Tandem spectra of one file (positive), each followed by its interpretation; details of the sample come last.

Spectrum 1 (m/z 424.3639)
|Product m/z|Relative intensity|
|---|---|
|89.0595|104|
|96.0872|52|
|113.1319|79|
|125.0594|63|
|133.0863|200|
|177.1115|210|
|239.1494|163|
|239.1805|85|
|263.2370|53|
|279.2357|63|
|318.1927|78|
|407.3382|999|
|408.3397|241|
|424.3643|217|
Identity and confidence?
Likely Laureth-5, CCCCCCCCCCCCOCCOCCOCCOCCOCCO or a close isomer (C22H46O6, [M+NH4]+). Estimated probability 0.80. It comes off at 6.5 min.
Fragment ions: 424.3643 C22H50NO6+ precursor | 407.3382 C22H47O6+ (NH3 lost) | 239.1494 C10H23O6+ | 125.0594 C7H9O2+ | 113.1319 C8H17+
Structure candidates for C22H46O6 [M+NH4]+, most likely first: Laureth-5, CCCCCCCCCCCCOCCOCCOCCOCCOCCO: 80% | not listed: 20%

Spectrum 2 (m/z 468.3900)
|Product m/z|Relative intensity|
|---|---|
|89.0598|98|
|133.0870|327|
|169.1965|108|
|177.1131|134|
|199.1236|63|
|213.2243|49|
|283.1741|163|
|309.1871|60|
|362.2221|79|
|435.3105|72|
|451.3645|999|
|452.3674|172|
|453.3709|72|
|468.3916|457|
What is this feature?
Ion formula probably C24H54NO7+. A better scan would help confirm this. Estimated probability 0.72. It comes off at 6.5 min.
Fragment ions: 468.3916 C24H54NO7+ precursor | 451.3645 C24H51O7+ (NH3 lost) | 283.1741 C12H27O7+
Structure candidates for C24H50O7 [M+NH4]+, most likely first: Hexaethylene glycol monododecyl ether, CCCCCCCCCCCCOCCOCCOCCOCCOCCOCCO: 28% | not listed: 72%

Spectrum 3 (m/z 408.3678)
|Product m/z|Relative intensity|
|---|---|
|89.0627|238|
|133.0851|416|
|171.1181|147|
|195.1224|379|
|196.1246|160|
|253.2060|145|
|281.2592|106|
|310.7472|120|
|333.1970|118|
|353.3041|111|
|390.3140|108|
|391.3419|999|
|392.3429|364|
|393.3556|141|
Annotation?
Ion formula probably C22H50NO5+. It comes off at 7.2 min.

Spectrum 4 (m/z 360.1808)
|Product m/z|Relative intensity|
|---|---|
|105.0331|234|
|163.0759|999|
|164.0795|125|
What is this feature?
Ion formula C20H26NO5+; adduct and structure open. A better scan would help confirm this. Estimated probability 0.94. It comes off at 6.0 min.
Fragment ions: 163.0759 C10H11O2+ | 105.0331 C7H5O+

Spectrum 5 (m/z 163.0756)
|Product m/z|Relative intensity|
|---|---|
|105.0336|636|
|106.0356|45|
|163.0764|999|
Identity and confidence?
Ion formula C10H11O2+; adduct and structure open. A better scan would help confirm this. Estimated probability 0.98. It comes off at 6.0 min.
Fragment ions: 163.0764 C10H11O2+ precursor | 105.0336 C7H5O+ (C3H6O lost)
Structure candidates for C10H10O2 [M+H]+, most likely first: Benzoylacetone, CC(=O)CC(=O)c1ccccc1: 44% | Allyl benzoate, C=CCOC(=O)c1ccccc1: 9% | not listed: 47%

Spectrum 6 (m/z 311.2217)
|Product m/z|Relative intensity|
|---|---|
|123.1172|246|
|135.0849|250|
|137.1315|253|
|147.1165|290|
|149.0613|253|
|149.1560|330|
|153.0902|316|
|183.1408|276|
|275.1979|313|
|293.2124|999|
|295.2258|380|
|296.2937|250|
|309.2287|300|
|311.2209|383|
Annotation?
Ion formula C18H31O4+; adduct and structure open. Some main peaks are unassigned, so the spectrum may be mixed. It comes off at 5.8 min.

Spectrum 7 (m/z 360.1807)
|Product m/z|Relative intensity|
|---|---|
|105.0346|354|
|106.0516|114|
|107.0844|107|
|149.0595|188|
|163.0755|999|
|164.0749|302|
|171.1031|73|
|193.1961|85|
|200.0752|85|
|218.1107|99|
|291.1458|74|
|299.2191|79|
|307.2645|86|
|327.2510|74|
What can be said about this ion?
Ion formula C20H26NO5+; adduct and structure open. A better scan would help confirm this. Estimated probability 0.92. It comes off at 5.7 min.
Fragment ions: 163.0755 C10H11O2+ | 149.0595 C9H9O2+

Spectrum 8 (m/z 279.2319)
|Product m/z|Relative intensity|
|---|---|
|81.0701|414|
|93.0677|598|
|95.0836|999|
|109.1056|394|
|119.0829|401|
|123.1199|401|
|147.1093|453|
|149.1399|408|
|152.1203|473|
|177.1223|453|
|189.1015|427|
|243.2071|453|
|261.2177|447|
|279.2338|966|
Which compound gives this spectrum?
Ion formula C18H31O2+; adduct and structure open. Some main peaks are unassigned, so the spectrum may be mixed. It comes off at 5.9 min.

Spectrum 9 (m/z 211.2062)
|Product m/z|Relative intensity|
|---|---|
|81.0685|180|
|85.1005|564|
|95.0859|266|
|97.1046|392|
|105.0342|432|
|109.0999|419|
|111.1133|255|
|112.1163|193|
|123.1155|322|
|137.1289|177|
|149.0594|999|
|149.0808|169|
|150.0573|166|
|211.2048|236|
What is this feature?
Ion formula C14H27O+; adduct and structure open. A better scan would help confirm this. Some main peaks are unassigned, so the spectrum may be mixed. It comes off at 7.0 min.

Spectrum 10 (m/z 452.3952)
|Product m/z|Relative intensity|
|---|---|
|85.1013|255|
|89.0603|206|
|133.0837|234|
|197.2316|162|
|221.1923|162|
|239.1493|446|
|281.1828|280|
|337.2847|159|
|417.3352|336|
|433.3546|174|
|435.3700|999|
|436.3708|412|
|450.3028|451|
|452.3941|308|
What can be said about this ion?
Ion formula probably C24H54NO6+. It comes off at 7.3 min.

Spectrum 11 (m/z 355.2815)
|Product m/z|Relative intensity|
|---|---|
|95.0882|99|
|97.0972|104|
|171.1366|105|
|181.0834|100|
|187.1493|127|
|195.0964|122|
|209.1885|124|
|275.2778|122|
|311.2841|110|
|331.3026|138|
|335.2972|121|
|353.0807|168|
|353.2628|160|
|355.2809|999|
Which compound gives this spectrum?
Ion formula probably C19H40NaO4+. This ion alone may not settle the call. It comes off at 7.2 min.

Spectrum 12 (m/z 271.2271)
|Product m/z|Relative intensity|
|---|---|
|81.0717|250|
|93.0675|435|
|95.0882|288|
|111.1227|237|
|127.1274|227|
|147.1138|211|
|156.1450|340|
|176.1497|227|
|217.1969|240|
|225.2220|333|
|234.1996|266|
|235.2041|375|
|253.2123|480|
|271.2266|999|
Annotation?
Ion formula probably C16H31O3+. Some main peaks are unassigned, so the spectrum may be mixed. It comes off at 6.1 min.

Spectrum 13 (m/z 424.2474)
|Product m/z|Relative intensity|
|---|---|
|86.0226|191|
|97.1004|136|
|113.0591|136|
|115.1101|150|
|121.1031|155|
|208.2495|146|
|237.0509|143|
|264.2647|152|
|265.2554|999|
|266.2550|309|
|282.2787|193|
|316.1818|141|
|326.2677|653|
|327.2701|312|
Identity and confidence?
Ion formula probably C19H39NO7P+. A better scan would help confirm this. It comes off at 5.9 min.

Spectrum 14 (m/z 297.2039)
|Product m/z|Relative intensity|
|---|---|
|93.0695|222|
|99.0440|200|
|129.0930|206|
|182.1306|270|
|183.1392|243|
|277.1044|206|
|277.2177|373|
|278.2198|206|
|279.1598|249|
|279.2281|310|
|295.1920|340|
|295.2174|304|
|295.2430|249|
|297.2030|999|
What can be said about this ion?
Ion formula C15H30NaO4+; adduct and structure open. This ion alone may not settle the call. Some main peaks are unassigned, so the spectrum may be mixed. It comes off at 5.9 min.

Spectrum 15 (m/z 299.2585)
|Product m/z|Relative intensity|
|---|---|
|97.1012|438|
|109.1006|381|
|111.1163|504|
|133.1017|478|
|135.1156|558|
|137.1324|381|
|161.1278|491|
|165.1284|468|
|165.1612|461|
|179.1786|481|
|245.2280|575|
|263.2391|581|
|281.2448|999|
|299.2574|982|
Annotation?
Ion formula C18H35O3+; adduct and structure open. A better scan would help confirm this. It comes off at 6.8 min.

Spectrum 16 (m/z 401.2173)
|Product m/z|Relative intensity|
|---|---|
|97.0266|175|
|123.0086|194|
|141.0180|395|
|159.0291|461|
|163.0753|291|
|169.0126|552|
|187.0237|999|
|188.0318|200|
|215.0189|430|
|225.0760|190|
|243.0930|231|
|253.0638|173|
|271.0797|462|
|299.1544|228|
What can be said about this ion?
Ion C20H33O8+, likely [M+H]+ of C20H32O8; structure open. Estimated probability 0.74. It comes off at 6.4 min.
Fragment ions: 271.0797 C12H15O7+ | 225.0760 C11H13O5+ | 215.0189 C8H7O7+ | 188.0318 C7H8O6+• | 187.0237 C7H7O6+ | 169.0126 C7H5O5+ | 163.0753 C10H11O2+ | 159.0291 C6H7O5+ | 141.0180 C6H5O4+
Structure candidates for C20H32O8 [M+H]+, most likely first: CC(C)(C)OC(=O)CC1(C(=O)OC(C)(C)C)OC(=O)CC1C(=O)OC(C)(C)C: 20% | 2,3-bis(2-hexoxy-2-oxoethyl)but-2-enedioic acid, CCCCCCOC(=O)CC(C(=O)O)=C(CC(=O)OCCCCCC)C(=O)O: 4% | not listed: 76%

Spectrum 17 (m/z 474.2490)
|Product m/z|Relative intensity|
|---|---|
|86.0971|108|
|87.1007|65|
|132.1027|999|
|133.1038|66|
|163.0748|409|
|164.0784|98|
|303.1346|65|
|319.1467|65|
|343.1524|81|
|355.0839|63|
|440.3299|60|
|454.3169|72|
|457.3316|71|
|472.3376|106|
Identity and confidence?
Ion formula probably C26H36NO7+. Estimated probability 0.57. It comes off at 6.2 min.
Fragment ions: 343.1524 C20H23O5+ | 163.0748 C10H11O2+ | 132.1027 C6H14NO2+ | 86.0971 C5H12N+

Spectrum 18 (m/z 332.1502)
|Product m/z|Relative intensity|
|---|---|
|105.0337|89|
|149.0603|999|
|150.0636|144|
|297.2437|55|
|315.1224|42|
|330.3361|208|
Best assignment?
Tentatively Diethylene glycol dibenzoate, O=C(OCCOCCOC(=O)c1ccccc1)c1ccccc1 (C18H18O5, [M+NH4]+). This spectrum alone may not be enough to confirm it. Estimated probability 0.54. It comes off at 6.0 min.
Fragment ions: 315.1224 C18H19O5+ (NH3 lost) | 149.0603 C9H9O2+ | 105.0337 C7H5O+
Structure candidates for C18H18O5 [M+NH4]+, most likely first: Diethylene glycol dibenzoate, O=C(OCCOCCOC(=O)c1ccccc1)c1ccccc1: 54% | not listed: 46%

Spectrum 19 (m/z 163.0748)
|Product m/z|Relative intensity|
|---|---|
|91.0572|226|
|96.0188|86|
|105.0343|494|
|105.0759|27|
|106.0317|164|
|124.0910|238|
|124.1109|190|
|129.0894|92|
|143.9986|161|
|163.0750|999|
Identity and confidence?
Ion formula C10H11O2+; adduct and structure open. A better scan would help confirm this. It comes off at 7.1 min.

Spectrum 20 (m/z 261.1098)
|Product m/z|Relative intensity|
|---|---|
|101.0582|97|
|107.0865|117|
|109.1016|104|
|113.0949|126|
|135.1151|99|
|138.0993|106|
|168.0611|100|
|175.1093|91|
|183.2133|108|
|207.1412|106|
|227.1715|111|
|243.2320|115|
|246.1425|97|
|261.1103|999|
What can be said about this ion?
Ion formula probably C13H18NaO4+. It comes off at 5.9 min.

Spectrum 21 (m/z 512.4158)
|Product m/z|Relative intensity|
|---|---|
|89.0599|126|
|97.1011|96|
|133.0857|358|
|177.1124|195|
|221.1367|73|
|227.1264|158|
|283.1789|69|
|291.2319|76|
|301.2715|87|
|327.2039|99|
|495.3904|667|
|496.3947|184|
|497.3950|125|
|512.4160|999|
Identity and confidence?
Tentatively Dodecylheptaglycol, CCCCCCCCCCCCOCCOCCOCCOCCOCCOCCOCCO or a related isomer (C26H54O8, [M+NH4]+). Estimated probability 0.63. It comes off at 6.5 min.
Fragment ions: 512.4160 C26H58NO8+ precursor | 495.3904 C26H55O8+ (NH3 lost) | 227.1264 C12H19O4+ | 177.1124 C8H17O4+ | 133.0857 C6H13O3+ | 97.1011 C7H13+ | 89.0599 C4H9O2+
Structure candidates for C26H54O8 [M+NH4]+, most likely first: Dodecylheptaglycol, CCCCCCCCCCCCOCCOCCOCCOCCOCCOCCOCCO: 63% | not listed: 37%

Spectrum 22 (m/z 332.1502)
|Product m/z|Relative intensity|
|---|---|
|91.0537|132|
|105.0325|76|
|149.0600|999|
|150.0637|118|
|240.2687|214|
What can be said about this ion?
Ion formula probably C18H22NO5+. This ion alone may not settle the call. Estimated probability 0.78. It comes off at 6.3 min.
Fragment ions: 149.0600 C9H9O2+ | 105.0325 C7H5O+ | 91.0537 C7H7+

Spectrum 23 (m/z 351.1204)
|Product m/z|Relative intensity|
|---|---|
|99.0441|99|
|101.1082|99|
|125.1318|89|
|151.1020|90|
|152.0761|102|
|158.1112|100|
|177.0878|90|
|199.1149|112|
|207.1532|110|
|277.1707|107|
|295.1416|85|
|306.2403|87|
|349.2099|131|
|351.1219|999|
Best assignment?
Ion formula probably C19H20NaO5+. This ion alone may not settle the call. It comes off at 5.8 min.

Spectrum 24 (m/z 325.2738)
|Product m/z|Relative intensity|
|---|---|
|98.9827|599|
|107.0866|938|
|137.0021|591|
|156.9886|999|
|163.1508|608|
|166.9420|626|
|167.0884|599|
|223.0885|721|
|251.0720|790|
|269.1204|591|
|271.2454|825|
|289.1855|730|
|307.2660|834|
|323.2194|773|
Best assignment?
Ion formula probably C20H37O3+. Some main peaks are unassigned, so the spectrum may be mixed. It comes off at 5.9 min.

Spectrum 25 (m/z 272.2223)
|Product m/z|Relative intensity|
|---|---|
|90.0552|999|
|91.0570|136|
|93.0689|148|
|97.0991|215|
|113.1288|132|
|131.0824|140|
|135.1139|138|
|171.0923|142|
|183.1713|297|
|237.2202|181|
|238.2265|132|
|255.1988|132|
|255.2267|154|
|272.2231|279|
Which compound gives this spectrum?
Ion formula C15H30NO3+; adduct and structure open. Some main peaks are unassigned, so the spectrum may be mixed. It comes off at 5.8 min.

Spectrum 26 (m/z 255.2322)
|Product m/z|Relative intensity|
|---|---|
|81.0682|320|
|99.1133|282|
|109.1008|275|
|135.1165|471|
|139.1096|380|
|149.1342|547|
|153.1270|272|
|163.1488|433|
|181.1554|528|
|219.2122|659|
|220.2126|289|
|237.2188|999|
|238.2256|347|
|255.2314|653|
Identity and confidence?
Ion formula C16H31O2+; adduct and structure open. Some main peaks are unassigned, so the spectrum may be mixed. It comes off at 5.8 min.

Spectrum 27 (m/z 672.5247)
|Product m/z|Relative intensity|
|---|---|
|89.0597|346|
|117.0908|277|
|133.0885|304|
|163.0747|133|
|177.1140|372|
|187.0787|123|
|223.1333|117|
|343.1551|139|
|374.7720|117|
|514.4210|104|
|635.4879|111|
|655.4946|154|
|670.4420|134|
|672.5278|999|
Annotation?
Ion formula probably C34H74NO11+. This spectrum alone may not be enough to confirm it. It comes off at 7.2 min.

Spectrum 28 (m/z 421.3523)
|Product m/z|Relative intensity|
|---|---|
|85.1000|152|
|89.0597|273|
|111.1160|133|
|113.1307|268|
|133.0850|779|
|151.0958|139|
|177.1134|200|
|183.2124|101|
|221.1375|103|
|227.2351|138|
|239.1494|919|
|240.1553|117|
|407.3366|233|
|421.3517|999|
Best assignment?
Ion C23H49O6+, likely [M+H]+ of C23H48O6; structure open. Estimated probability 0.81. It comes off at 6.7 min.
Fragment ions: 421.3517 C23H49O6+ precursor | 407.3366 C22H47O6+ (CH2 lost) | 239.1494 C10H23O6+ | 151.0958 C6H15O4+ | 111.1160 C8H15+
Structure candidates for C23H48O6 [M+H]+, most likely first: 2-[2-[2-[2-(2-tridecoxyethoxy)ethoxy]ethoxy]ethoxy]ethanol, CCCCCCCCCCCCCOCCOCCOCCOCCOCCO: 38% | CCCCCCCOCCOCCOCCOCCOCCOCCCCCC: 11% | CCCCCCCC(CCCCC)OCCOCCOCCOCCOCCO: 5% | CCCCCCCCOCCOCCOCCOCCOCCOCCCCC: 5% | not listed: 41%

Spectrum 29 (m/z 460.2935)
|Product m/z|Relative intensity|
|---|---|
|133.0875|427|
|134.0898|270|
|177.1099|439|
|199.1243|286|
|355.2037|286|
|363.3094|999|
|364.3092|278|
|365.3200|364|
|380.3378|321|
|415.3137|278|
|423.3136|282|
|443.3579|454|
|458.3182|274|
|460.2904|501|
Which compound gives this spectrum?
Ion formula probably C20H46NO8S+. A better scan would help confirm this. It comes off at 6.3 min.

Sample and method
Species: Homo sapiens
Mass spectrometer: maXis
Study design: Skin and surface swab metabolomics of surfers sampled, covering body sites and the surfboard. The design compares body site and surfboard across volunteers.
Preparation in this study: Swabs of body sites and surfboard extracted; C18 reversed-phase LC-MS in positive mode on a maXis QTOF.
Material: skin swab: Foot
Method: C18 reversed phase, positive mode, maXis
Project: Surferbiome Ireland
